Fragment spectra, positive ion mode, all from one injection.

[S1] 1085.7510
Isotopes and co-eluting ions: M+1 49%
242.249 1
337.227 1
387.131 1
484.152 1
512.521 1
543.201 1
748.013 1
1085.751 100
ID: Ion formula probably C54H110NaO19+. This ion alone may not settle the call. tR 201 s. Energy setting: 35.

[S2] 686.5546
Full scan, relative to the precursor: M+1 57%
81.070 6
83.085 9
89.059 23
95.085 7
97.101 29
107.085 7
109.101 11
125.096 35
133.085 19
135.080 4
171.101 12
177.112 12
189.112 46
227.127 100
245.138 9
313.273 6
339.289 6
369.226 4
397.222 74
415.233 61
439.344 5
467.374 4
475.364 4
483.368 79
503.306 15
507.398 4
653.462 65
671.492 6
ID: C39H76NO8+; most likely C39H72O8 as [M+NH4]+. No structure assigned. This scan alone may not settle the call. (p = 0.71). tR 201 s. Energy setting: 35.

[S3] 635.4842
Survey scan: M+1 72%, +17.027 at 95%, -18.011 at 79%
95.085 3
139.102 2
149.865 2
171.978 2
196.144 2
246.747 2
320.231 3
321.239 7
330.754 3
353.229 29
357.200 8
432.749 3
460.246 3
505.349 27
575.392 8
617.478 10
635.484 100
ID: Assigned ions: 505.349 C28H50NaO6+, 353.229 C18H34NaO5+, 321.239 C18H34NaO3+, 95.085 C7H11+. Ion formula probably C36H68NaO7+. tR 201 s. Energy setting: 35.

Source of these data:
Acquired on: Obitrap ID-X Tribrid
Method: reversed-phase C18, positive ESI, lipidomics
Run type: pooled QC
Run details: material: Bone
Title: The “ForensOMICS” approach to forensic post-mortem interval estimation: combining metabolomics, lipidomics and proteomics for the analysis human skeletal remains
